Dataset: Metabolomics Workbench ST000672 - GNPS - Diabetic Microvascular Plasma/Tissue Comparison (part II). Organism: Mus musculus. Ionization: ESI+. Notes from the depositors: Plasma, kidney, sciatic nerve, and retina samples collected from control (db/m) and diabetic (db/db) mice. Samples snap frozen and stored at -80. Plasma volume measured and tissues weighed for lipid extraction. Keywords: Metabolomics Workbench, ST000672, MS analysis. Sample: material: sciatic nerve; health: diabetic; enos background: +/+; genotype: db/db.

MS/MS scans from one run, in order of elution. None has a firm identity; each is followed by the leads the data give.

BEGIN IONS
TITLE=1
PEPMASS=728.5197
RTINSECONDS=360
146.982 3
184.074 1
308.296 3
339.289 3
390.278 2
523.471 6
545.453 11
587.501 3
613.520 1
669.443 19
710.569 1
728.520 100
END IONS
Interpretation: Best ion formula, uncertain: C38H76NNaO8P+. Estimated probability 0.75.
Peaks: 728.520 C38H76NNaO8P+ precursor | 587.501 C36H68NaO4+ | 308.296 C20H38NO+ | 146.982 C2H5NaO4P+

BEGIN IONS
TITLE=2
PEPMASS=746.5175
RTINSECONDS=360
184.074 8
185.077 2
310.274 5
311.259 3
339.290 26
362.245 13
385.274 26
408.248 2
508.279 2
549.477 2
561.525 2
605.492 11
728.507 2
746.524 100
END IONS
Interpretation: Tentative formulas, best first: C43H72NO9+ (score 0.83, explains 89%). Top candidate: [M+H]+ of C43H71NO9. Assuming C43H72NO9+: assigned ions: 728.507 C43H70NO8+, 605.492 C41H65O3+, 561.525 C37H69O3+, 385.274 C25H37O3+, 339.290 C21H39O3+, 311.259 C19H35O3+, 310.274 C19H36NO2+. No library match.

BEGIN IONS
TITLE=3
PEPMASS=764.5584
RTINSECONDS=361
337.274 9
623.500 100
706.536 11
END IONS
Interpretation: Best ion formula, uncertain: C44H79NO7P+. A better scan would help confirm this. Estimated probability 0.57.
Peaks: 337.274 C21H37O3+

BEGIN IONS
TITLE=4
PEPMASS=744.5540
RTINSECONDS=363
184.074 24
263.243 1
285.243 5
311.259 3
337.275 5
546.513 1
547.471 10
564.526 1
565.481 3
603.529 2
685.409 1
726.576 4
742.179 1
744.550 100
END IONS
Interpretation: Best ion formula, uncertain: C41H79NO8P+. A better scan would help confirm this. Estimated probability 0.88.
Peaks: 744.550 C41H79NO8P+ precursor | 565.481 C35H65O5+ | 547.471 C35H63O4+ | 546.513 C32H68NO5+ | 337.275 C21H37O3+ | 311.259 C19H35O3+ | 285.243 C17H33O3+ | 184.074 C5H15NO4P+

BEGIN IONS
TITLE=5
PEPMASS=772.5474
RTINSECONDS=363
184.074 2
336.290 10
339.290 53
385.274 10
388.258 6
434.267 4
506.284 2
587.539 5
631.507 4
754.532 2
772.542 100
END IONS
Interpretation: No confident formula. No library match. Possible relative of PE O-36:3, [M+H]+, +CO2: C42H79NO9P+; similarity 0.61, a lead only.

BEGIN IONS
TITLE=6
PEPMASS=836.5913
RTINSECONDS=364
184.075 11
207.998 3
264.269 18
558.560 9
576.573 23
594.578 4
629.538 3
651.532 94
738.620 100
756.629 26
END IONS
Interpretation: The ion is C44H86NO11S+. Estimated probability 0.97.
Peaks: 576.573 C38H74NO2+ | 558.560 C38H72NO+ | 264.269 C18H34N+ | 184.075 C12H10NO+

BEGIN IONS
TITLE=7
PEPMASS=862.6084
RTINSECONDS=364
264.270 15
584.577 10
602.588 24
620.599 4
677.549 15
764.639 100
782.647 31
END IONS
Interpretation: The ion is C46H88NO11S+.

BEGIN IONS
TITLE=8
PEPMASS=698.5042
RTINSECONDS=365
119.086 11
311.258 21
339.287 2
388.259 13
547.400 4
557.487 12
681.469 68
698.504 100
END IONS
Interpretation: Losses from the precursor: C2H8NO4P to 557.487. Fragments with one fitting formula: 119.086 C9H11+. No confident formula. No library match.

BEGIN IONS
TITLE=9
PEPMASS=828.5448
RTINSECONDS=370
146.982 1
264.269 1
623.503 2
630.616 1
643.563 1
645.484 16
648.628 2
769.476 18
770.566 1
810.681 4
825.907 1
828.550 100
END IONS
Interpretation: Ion C46H80NNaO8P+, likely [M+Na]+ of C46H80NO8P; structure open. Estimated probability 0.70.
Peaks: 828.550 C46H80NNaO8P+ precursor | 769.476 C43H71NaO8P+

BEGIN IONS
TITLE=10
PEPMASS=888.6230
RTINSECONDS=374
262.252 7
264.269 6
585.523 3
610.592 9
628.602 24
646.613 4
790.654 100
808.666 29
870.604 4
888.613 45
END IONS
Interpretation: The ion is C48H90NO11S+.

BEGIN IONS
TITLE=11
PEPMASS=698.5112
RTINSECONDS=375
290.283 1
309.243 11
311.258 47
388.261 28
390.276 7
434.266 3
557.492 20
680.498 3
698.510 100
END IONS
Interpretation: A weak lead: PE O-34:4, C39H72NO7P, [M+H]+. Estimated probability 0.51.
Peaks: 698.510 C39H73NO7P+ precursor | 557.492 C37H65O3+ | 434.266 C21H41NO6P+ | 390.276 C20H41NO4P+ | 388.261 C20H39NO4P+ | 311.258 C19H35O3+ | 309.243 C19H33O3+

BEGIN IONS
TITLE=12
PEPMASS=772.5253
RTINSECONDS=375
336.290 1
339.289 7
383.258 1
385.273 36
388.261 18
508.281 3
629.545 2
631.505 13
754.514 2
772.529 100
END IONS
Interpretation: Likely the lipid PE O-40:9 (C45H74NO7P, [M+H]+). Estimated probability 0.72.
Peaks: 772.529 C45H75NO7P+ precursor | 754.514 C45H73NO6P+ | 508.281 C27H43NO6P+ | 388.261 C20H39NO4P+ | 339.289 C21H39O3+

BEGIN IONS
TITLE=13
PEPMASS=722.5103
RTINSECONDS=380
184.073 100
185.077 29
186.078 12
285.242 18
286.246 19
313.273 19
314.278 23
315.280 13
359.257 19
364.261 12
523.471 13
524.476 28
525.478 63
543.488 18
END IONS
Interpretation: The ion is C41H73NO7P+. Likely class: Glycerophospholipids. A better scan would help confirm this. Estimated probability 0.96.
Peaks: 543.488 C33H68O3P+ | 523.471 C33H63O4+ | 364.261 C18H39NO4P+ | 359.257 C23H35O3+ | 313.273 C19H37O3+ | 285.242 C17H33O3+ | 184.073 C5H15NO4P+

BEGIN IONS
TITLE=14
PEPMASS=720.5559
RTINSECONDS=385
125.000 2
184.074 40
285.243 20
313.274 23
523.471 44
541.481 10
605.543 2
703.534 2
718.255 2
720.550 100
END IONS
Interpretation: Tentative formulas, best first: C39H79NO8P+ (score 0.23, explains 90%); C46H74NO5+ (score 0.10, explains 90%). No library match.

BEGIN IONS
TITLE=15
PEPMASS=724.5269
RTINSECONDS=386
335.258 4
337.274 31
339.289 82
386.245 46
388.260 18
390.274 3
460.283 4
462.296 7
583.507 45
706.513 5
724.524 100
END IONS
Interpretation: No confident formula. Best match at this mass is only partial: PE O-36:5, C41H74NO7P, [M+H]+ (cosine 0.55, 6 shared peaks). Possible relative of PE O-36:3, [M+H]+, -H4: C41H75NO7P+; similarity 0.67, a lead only.

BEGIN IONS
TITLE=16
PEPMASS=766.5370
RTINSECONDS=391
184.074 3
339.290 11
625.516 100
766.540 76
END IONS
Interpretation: The ion is C43H77NO8P+.

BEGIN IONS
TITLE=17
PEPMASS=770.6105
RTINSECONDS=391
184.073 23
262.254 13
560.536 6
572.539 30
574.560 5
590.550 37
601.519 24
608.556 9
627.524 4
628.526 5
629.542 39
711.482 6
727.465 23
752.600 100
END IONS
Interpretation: The ion is C44H84NO9+. A better scan would help confirm this.

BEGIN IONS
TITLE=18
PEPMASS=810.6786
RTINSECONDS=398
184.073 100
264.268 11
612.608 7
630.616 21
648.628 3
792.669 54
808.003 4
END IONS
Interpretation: Losses from the precursor: H2O to 792.669, C6H12O6 to 630.616. No confident formula. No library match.

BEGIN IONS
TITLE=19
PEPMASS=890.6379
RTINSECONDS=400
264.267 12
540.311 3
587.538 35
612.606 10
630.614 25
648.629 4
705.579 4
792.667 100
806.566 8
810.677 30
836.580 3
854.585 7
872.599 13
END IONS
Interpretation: The ion is C48H92NO11S+.

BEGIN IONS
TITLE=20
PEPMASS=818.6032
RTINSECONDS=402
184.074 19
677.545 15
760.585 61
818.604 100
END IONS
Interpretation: Best ion formula, uncertain: C48H85NO7P+. A better scan would help confirm this.

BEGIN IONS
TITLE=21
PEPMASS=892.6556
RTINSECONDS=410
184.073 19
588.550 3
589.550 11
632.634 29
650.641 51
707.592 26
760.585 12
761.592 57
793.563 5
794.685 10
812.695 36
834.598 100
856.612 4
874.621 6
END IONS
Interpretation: The ion is C48H94NO11S+. Estimated probability 0.97.
Peaks: 812.695 C48H94NO8+ | 794.685 C48H92NO7+ | 793.563 C46H81O8S+ | 761.592 C46H81O8+ | 760.585 C46H80O8+• | 632.634 C42H82NO2+ | 184.073 C9H12O4+•

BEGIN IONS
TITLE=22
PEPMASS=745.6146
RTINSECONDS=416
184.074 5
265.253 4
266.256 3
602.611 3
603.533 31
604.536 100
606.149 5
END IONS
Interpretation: A weak lead: PE-Cer 40:1;O2, C42H85N2O6P, [M+H]+. Estimated probability 0.57.
Peaks: 184.074 C5H15NO4P+

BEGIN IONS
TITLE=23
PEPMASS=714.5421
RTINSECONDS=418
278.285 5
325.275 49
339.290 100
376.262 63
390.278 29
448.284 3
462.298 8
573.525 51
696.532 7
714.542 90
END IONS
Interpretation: Best ion formula, uncertain: C40H77NO7P+.
Peaks: 714.542 C40H77NO7P+ precursor | 696.532 C40H75NO6P+ | 573.525 C38H69O3+ | 462.298 C23H45NO6P+ | 390.278 C20H41NO4P+ | 339.290 C21H39O3+ | 325.275 C20H37O3+ | 278.285 C19H36N+

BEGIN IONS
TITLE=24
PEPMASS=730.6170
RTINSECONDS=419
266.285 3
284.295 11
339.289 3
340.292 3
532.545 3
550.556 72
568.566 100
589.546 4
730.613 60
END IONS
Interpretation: Losses from the precursor: C6H10O5 to 568.566, C6H12O6 to 550.556. No confident formula. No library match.

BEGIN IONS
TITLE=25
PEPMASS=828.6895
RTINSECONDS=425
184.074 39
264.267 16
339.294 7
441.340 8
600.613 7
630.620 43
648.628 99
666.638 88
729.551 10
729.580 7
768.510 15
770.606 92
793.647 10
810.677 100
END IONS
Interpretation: Losses from the precursor: C6H10O5 to 666.638, C6H12O6 to 648.628. No confident formula. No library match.

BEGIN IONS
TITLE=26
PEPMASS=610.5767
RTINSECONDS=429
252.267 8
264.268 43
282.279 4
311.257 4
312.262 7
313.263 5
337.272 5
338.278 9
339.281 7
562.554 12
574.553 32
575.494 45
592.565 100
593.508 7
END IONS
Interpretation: Ion C38H76NO4+, likely [M+H]+ of C38H75NO4; structure open. A better scan would help confirm this. Estimated probability 0.85.
Peaks: 592.565 C38H74NO3+ | 562.554 C37H72NO2+ | 282.279 C18H36NO+ | 264.268 C18H34N+

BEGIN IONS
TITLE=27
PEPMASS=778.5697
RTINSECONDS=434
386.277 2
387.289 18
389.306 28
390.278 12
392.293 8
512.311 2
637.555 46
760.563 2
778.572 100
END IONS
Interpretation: The ion is C45H81NO7P+. Estimated probability 0.99.
Peaks: 778.572 C45H81NO7P+ precursor | 392.293 C20H43NO4P+ | 389.306 C25H41O3+ | 387.289 C25H39O3+

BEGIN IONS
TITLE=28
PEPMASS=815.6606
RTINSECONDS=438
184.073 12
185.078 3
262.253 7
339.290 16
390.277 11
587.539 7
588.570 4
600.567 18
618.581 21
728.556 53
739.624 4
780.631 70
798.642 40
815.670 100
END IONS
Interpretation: Ion C46H92N2O7P+, likely [M+NH4]+ of C46H88NO7P; structure open. Estimated probability 0.71.
Peaks: 815.670 C46H92N2O7P+ precursor | 798.642 C46H89NO7P+ | 780.631 C46H87NO6P+ | 618.581 C40H76NO3+ | 588.570 C39H74NO2+ | 390.277 C20H41NO4P+ | 339.290 C21H39O3+ | 262.253 C18H32N+ | 184.073 C5H15NO4P+

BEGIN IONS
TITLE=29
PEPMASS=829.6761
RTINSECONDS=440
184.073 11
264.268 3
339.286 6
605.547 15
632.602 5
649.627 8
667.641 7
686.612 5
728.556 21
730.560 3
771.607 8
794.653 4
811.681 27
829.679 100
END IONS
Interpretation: Best ion formula, uncertain: C47H94N2O7P+. A better scan would help confirm this.
